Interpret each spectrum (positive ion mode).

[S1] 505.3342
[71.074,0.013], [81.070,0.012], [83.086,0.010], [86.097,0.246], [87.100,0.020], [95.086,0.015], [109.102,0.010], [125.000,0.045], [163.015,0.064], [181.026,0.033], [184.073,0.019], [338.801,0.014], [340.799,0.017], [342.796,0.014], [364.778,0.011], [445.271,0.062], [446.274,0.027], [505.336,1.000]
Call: Small ions: 95.086 C7H11+, 86.097 C5H12N+. RT 3980 s.

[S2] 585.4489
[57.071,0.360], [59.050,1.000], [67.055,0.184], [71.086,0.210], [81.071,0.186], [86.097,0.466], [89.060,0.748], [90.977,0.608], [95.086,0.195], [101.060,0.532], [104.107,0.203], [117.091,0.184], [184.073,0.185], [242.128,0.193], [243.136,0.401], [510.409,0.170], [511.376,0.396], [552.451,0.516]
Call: Small ions: 117.091 C6H13O2+, 104.107 C5H14NO+, 101.060 C5H9O2+, 95.086 C7H11+, 89.060 C4H9O2+, 86.097 C5H12N+, 81.071 C6H9+, 71.086 C5H11+, 67.055 C5H7+. Often a marker: 104.107 (choline), 89.060 (polyethylene glycol unit); isomers are possible. RT 3980 s.

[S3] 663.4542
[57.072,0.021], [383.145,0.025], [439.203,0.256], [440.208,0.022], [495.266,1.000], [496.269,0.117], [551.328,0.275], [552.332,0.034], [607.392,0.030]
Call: Likely Tris(2,4-di-tert-butylphenyl)phosphate, CC(C)(C)c1ccc(OP(=O)(Oc2ccc(C(C)(C)C)cc2C(C)(C)C)Oc2ccc(C(C)(C)C)cc2C(C)(C)C)c(C(C)(C)C)c1 (C42H63O4P, [M+H]+). RT 3981 s.

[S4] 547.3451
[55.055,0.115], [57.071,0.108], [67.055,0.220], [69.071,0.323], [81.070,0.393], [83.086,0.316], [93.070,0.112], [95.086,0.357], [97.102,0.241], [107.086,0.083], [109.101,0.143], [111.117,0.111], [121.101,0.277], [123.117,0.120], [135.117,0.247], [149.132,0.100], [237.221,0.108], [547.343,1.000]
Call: Small ions: 135.117 C10H15+, 123.117 C9H15+, 121.101 C9H13+, 111.117 C8H15+, 109.101 C8H13+, 107.086 C8H11+, 97.102 C7H13+, 95.086 C7H11+, 93.070 C7H9+, 83.086 C6H11+, 81.070 C6H9+, 69.071 C5H9+, 67.055 C5H7+. Ranked ion formulas (unconfirmed): C32H51O5S+ (score 0.41, explains 85%). RT 3982 s.

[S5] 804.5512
[71.074,0.041], [81.071,0.046] C6H9+, [86.097,0.518] C5H12N+, [93.070,0.038], [95.086,0.066] C7H11+, [107.086,0.029], [121.101,0.045] C9H13+, [146.982,1.000] C2H5NaO4P+, [184.073,0.044], [311.257,0.045] C17H36NaO3+, [339.289,0.092], [463.220,0.044], [476.315,0.036], [504.345,0.037], [599.503,0.103] C37H68NaO4+, [621.485,0.850], [622.488,0.137], [745.477,0.029]
Call: A weak lead: PC 36:4, C44H80NO8P, [M+Na]+. RT 3983 s.

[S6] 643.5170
[57.071,0.038], [59.050,0.058] C3H7O+, [67.055,0.050] C5H7+, [69.070,0.040], [81.070,0.093] C6H9+, [83.086,0.041] C6H11+, [90.977,0.050], [95.086,0.089] C7H11+, [109.101,0.049] C8H13+, [126.031,0.045] C2H9NO3P+, [256.263,0.038], [262.253,0.565] C18H32N+, [263.258,0.047], [280.263,0.190] C18H34NO+, [500.483,1.000] C34H62NO+, [501.486,0.154], [518.493,0.257] C34H64NO2+, [519.495,0.060]
Call: Tentatively CCCCCCCCCC=CCCC=CC(O)C(COP(=O)(O)CCN)NC(=O)CCCCCCCCCCCCCCC or a related isomer (C36H71N2O5P, [M+H]+). Class: Sphingolipids. RT 3985 s.
Ranked candidates for C36H71N2O5P [M+H]+: CCCCCCCCCC=CCCC=CC(O)C(COP(=O)(O)CCN)NC(=O)CCCCCCCCCCCCCCC: 0.28; not listed: 0.72

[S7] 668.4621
[57.071,0.188] C4H9+, [67.055,0.217] C5H7+, [69.034,0.155] C4H5O+, [69.071,0.146] C5H9+, [71.086,0.144] C5H11+, [81.070,0.341] C6H9+, [83.086,0.153] C6H11+, [95.086,0.351] C7H11+, [97.065,0.144] C6H9O+, [109.102,0.241] C8H13+, [120.966,1.000], [123.117,0.145] C9H15+, [164.008,0.992] C2H8NNaO4P+, [277.253,0.162] C19H33O+, [387.191,0.292], [505.462,0.180] C31H62NaO3+, [527.444,0.183] C33H60NaO3+, [625.419,0.260]
Call: Ion formula C35H68NNaO7P+; adduct and structure open. Class: Glycerophospholipids. RT 3986 s.

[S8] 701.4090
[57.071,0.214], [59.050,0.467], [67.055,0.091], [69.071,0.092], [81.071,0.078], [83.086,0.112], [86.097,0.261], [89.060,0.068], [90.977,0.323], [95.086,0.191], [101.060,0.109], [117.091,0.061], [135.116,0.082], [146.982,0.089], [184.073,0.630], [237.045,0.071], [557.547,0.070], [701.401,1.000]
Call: Small ions: 117.091 C6H13O2+, 101.060 C5H9O2+, 95.086 C7H11+, 89.060 C4H9O2+, 86.097 C5H12N+, 83.086 C6H11+, 67.055 C5H7+, 59.050 C3H7O+. RT 3987 s.

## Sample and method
Source: Bathymodiolus gladius
Instrument: Q Exactive
Preparation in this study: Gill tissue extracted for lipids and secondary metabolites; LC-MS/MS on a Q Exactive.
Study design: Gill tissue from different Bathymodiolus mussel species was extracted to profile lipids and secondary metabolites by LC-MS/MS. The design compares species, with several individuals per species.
Material: gill tissue
Title: Bathymodiolus comp
Repository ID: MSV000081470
